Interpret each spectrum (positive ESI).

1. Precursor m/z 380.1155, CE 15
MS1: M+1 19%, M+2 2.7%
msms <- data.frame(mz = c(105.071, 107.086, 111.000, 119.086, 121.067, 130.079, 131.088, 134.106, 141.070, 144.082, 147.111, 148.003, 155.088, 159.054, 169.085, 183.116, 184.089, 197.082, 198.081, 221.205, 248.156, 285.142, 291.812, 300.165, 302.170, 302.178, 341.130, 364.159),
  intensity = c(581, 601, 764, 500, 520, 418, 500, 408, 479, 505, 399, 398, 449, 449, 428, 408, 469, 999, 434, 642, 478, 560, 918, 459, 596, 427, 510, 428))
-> Ion formula C18H22NO6S+; adduct and structure open. A better scan would help confirm this. Eluted at 6.8 min.

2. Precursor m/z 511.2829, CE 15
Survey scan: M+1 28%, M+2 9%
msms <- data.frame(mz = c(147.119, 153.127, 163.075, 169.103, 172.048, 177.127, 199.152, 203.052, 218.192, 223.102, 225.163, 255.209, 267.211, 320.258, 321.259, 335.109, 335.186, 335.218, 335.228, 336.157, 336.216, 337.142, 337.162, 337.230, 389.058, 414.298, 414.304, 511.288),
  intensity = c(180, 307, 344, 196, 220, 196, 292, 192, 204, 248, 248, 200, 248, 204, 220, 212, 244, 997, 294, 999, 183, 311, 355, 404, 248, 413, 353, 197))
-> Formula candidates: C26H43N2O6S+ (score 0.16, explains 92%). Eluted at 6.6 min.

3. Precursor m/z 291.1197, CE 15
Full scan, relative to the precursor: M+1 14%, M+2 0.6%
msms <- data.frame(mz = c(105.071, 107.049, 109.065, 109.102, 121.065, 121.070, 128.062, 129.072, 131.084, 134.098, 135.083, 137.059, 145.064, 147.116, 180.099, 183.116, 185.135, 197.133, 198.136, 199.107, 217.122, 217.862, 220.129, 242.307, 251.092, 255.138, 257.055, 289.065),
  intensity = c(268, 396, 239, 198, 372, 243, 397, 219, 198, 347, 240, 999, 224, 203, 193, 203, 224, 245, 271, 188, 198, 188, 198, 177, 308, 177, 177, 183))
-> Mass differences fit C6H10O4 to 145.064. Fragments with one fitting formula: 134.098 C9H12N+, 109.102 C8H13+, 105.071 C8H9+. Eluted at 6.6 min.

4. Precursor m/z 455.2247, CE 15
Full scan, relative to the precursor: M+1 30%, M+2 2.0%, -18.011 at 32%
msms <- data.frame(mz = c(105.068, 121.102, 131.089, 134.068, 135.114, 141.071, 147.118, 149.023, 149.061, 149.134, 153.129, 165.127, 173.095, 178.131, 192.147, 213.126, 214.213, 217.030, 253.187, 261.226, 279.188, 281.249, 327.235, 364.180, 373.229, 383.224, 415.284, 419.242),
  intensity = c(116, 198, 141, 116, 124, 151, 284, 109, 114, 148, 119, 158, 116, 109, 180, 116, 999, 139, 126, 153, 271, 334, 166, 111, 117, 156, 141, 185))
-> Fragments with one fitting formula: 149.134 C11H17+, 147.118 C11H15+, 121.102 C9H13+. Eluted at 7.3 min.

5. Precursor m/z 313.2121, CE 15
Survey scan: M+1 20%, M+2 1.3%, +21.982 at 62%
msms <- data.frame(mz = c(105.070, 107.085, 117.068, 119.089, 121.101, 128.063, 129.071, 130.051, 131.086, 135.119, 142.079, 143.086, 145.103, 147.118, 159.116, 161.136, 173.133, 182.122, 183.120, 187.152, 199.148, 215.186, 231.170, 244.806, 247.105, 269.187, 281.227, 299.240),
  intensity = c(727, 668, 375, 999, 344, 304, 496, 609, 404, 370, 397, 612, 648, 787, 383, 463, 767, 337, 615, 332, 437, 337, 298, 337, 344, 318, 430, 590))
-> Tentative composition C19H30NaO2+. Possibly formed in the source. Eluted at 7.1 min.

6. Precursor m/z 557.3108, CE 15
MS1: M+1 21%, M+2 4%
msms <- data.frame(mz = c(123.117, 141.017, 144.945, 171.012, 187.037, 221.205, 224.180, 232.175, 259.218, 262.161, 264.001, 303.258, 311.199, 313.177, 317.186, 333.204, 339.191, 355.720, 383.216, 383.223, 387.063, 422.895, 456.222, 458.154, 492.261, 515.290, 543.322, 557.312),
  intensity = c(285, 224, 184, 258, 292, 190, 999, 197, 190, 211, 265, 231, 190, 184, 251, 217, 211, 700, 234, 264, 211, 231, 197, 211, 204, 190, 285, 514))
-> Fragments with one fitting formula: 123.117 C9H15+. Eluted at 7.2 min.

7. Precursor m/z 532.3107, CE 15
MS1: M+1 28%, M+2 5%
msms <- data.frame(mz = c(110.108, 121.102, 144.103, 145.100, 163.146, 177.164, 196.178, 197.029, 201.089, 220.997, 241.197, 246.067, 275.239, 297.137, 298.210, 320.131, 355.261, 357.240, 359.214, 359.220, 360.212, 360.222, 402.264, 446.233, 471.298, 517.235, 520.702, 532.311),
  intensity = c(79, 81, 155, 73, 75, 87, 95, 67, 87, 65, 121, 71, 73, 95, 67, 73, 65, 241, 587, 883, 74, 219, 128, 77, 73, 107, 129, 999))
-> Fragments with one fitting formula: 144.103 C7H14NO2+, 121.102 C9H13+. Eluted at 7.2 min.

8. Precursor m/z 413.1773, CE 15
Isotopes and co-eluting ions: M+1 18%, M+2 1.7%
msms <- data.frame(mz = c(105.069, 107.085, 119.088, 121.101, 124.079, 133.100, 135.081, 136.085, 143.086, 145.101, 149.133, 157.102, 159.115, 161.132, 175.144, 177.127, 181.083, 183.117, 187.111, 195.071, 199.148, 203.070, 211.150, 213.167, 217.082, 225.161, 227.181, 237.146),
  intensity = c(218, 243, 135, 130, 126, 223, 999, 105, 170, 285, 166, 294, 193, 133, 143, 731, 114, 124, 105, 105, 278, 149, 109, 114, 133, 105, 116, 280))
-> Mass differences fit C6H8O6 to 237.146. Fragments with one fitting formula: 157.102 C12H13+, 149.133 C11H17+, 145.101 C11H13+, 143.086 C11H11+, 121.101 C9H13+. Formula candidates: C15H29N2O11+ (score 0.23, explains 88%); C18H30NaO9+ (score 0.15, explains 89%). Eluted at 6.5 min.

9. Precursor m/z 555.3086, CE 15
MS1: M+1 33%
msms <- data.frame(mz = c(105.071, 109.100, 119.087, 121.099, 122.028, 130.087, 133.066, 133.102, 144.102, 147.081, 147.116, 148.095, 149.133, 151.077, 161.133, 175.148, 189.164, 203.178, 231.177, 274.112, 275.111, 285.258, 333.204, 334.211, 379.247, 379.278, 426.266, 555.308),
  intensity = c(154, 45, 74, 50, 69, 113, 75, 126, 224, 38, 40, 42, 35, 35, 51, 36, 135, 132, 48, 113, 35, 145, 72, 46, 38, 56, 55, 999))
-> Mass differences fit C5H7NO3 to 426.266, C6H8O6 to 379.278. Fragments with one fitting formula: 161.133 C12H17+, 149.133 C11H17+, 133.102 C10H13+, 105.071 C8H9+. Eluted at 7.2 min.

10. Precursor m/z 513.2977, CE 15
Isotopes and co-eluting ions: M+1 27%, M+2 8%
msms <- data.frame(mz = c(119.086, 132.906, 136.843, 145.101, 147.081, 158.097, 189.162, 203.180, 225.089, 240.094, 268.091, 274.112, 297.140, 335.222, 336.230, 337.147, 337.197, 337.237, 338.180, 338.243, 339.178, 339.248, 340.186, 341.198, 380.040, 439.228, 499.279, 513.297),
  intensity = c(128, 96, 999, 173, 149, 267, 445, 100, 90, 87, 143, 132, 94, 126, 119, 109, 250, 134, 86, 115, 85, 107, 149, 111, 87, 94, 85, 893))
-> Fragments with one fitting formula: 158.097 C11H12N+, 119.086 C9H11+. Eluted at 6.8 min.

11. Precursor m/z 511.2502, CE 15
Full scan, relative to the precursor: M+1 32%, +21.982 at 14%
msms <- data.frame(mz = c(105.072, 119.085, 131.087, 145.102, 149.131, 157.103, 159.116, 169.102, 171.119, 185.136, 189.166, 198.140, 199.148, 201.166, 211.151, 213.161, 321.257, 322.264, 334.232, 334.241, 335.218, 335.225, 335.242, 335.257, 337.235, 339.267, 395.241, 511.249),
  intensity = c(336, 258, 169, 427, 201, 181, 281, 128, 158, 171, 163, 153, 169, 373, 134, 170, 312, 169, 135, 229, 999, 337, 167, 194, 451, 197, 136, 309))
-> Mass differences fit C6H8O6 to 335.218. Fragments with one fitting formula: 169.102 C13H13+, 145.102 C11H13+. Eluted at 7.1 min.

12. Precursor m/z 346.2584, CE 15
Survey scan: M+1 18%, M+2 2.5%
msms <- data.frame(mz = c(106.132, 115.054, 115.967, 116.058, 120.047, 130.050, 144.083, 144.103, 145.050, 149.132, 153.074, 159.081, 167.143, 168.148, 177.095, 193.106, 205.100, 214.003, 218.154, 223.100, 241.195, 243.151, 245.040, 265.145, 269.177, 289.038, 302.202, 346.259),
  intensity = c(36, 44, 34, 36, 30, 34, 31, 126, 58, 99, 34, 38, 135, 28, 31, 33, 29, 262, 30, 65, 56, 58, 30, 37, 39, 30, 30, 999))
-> Fragments with one fitting formula: 144.103 C7H14NO2+. Eluted at 6.7 min.

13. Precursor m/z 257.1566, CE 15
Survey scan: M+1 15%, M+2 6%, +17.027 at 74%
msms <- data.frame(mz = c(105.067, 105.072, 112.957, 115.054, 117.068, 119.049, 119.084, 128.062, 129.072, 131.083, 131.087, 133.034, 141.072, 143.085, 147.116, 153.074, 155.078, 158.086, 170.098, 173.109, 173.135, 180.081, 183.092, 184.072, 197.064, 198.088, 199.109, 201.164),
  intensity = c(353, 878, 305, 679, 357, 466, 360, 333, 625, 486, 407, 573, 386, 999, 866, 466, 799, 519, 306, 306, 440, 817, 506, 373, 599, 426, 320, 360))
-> Fragments with one fitting formula: 131.087 C10H11+. Formula candidates: C14H25O2S+ (score 0.23, explains 42%). Eluted at 7.0 min.

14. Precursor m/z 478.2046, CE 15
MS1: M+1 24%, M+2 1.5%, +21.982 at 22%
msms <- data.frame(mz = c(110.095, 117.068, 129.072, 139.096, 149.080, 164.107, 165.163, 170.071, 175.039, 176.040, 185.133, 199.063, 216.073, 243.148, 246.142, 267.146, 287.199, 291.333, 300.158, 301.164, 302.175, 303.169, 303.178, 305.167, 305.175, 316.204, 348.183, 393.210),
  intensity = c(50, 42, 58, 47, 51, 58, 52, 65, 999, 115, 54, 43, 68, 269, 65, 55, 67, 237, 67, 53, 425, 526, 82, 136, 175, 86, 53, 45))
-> Mass differences fit C6H8O6 to 302.175. Tentative composition C24H32NO9+. A better scan would help confirm this. Eluted at 6.5 min.

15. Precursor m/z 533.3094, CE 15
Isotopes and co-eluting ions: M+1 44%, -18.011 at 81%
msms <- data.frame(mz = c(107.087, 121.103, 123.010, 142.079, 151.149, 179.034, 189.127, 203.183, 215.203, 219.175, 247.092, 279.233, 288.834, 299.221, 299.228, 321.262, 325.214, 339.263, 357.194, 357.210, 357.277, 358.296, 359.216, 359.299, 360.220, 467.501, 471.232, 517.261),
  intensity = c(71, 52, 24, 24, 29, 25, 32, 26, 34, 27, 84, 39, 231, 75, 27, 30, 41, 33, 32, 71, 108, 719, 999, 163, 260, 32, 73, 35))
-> Mass differences fit C6H8O6 to 357.277. Fragments with one fitting formula: 121.103 C9H13+. Eluted at 7.3 min.

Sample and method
MS platform: Waters SYNAPT G2-S
